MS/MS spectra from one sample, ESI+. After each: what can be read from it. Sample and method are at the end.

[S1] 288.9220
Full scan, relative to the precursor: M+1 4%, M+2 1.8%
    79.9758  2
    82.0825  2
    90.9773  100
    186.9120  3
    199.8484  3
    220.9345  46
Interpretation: Reads as inorganic or metal-containing ion. tR 4.6 min. CE 25.

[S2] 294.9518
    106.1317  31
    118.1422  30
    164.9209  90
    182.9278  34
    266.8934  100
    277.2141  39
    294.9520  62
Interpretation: Reads as inorganic or metal-containing ion. A better scan would help confirm this. The spectrum may be mixed. tR 4.6 min. CE 25.

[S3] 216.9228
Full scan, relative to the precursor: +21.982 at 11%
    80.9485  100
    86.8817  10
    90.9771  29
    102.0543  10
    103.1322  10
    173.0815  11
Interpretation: Likely salt cluster ion: C2H2O4ClNa4+. tR 4.6 min. CE 25.

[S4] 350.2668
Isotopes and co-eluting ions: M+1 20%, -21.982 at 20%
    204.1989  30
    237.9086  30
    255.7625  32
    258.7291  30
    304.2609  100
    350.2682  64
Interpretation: Best ion formula, uncertain: C19H37NNaO3+. tR 4.7 min. CE 25.

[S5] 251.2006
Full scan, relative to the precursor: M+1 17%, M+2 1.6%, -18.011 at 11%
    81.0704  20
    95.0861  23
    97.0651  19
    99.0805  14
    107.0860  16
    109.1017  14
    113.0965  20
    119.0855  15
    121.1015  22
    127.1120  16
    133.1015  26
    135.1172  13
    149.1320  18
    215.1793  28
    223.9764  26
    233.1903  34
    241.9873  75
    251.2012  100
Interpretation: Composition C16H27O2+; not identified further. tR 4.7 min. CE 25.
Assigned peaks: m/z 251.2012 C16H27O2+ (precursor); m/z 233.1903 C16H25O+ loss of H2O; m/z 135.1172 C10H15+ loss of C6H12O2; m/z 133.1015 C10H13+ loss of C6H14O2; m/z 127.1120 C8H15O+ loss of C8H12O; m/z 121.1015 C9H13+ loss of C7H14O2; m/z 119.0855 C9H11+ loss of C7H16O2; m/z 113.0965 C7H13O+ loss of C9H14O; m/z 109.1017 C8H13+ loss of C8H14O2; m/z 107.0860 C8H11+ loss of C8H16O2; m/z 99.0805 C6H11O+ loss of C10H16O; m/z 97.0651 C6H9O+ loss of C10H18O; m/z 95.0861 C7H11+ loss of C9H16O2; m/z 81.0704 C6H9+ loss of C10H18O2

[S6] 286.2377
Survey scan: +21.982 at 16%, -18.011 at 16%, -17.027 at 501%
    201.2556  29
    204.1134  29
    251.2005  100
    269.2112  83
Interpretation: Composition C16H32NO3+; not identified further. tR 4.7 min. CE 25.

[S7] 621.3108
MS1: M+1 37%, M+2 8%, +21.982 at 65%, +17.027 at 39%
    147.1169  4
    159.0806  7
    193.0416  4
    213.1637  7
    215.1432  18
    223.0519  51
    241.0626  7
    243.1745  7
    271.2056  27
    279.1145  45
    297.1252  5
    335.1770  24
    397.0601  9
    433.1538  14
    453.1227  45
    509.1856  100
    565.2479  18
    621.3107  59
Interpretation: Ion C33H51O7P2+, likely [M+H]+ of C33H50O7P2; structure open. tR 4.7 min. CE 25.

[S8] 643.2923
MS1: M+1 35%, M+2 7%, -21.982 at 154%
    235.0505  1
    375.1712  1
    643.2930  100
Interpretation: Ion C33H50NaO7P2+, likely [M+Na]+ of C33H50O7P2; structure open. Another ion of the same compound would help confirm this. tR 4.7 min. CE 25.

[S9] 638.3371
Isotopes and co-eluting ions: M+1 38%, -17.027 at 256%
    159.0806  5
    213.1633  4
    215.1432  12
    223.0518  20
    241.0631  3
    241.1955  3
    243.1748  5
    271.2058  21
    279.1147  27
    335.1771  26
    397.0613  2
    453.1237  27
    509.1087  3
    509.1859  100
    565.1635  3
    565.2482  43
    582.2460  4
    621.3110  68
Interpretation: Best ion formula, uncertain: C33H54NO7P2+. tR 4.7 min. CE 25.
Assigned peaks: m/z 509.1859 C25H35O7P2+ loss of C8H19N; m/z 453.1237 C21H27O7P2+ loss of C12H27N; m/z 335.1771 C12H33O6P2+; m/z 279.1147 C15H20O3P+; m/z 243.1748 C17H23O+; m/z 215.1432 C15H19O+; m/z 159.0806 C11H11O+
Candidates for C33H50O7P2 [M+NH4]+, with the chance of each: CC(C)(C)c1ccc(OP2OCC3(CO2)COP(=O)(Oc2ccc(C(C)(C)C)cc2C(C)(C)C)OC3)c(C(C)(C)C)c1 39%; other 61%

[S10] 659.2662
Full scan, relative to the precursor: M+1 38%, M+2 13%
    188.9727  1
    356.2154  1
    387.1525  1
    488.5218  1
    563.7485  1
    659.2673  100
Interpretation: Composition C33H50KO7P2+; not identified further. Another ion of the same compound would help confirm this. tR 4.7 min. CE 25.

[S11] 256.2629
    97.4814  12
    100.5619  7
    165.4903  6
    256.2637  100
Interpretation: Best ion formula, uncertain: C16H34NO+. A better scan would help confirm this. tR 4.7 min. CE 25.

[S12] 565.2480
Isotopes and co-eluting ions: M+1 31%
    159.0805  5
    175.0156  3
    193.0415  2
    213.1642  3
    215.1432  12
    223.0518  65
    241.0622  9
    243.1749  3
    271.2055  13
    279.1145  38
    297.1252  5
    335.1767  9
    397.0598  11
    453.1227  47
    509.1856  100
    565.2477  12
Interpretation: Best ion formula, uncertain: C29H43O7P2+. tR 4.8 min. CE 25.

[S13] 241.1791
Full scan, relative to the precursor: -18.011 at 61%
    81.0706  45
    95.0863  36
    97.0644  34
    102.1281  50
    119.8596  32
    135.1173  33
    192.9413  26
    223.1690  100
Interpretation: Composition C14H25O3+; not identified further. A better scan would help confirm this. tR 4.8 min. CE 25.

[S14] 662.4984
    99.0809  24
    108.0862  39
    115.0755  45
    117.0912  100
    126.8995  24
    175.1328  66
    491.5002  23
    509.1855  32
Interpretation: Low-mass fragments fit 117.0912 C6H13O2+, 115.0755 C6H11O2+, 99.0809 C6H11O+. The spectrum may be mixed. tR 4.8 min. CE 25.

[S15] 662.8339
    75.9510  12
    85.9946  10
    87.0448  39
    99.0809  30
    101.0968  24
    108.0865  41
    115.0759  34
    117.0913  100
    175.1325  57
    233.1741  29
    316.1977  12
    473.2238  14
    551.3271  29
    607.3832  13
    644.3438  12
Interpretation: Low-mass fragments fit 117.0913 C6H13O2+, 115.0759 C6H11O2+, 101.0968 C6H13O+, 99.0809 C6H11O+, 87.0448 C4H7O2+. The spectrum may be mixed. tR 4.8 min. CE 25.

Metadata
Instrument: Thermo Q Exactive Orbitrap
Run type: pooled QC
Method: positive ion mode
Sample: sample source: Renal cancer cells (RCC4) Factor Value[Ion; material: Renal cancer cells (RCC4); chromatography: Reversed phase; ACQUITY UPLC CSH C18 (150 x 2.1mm,1.7um)
Project: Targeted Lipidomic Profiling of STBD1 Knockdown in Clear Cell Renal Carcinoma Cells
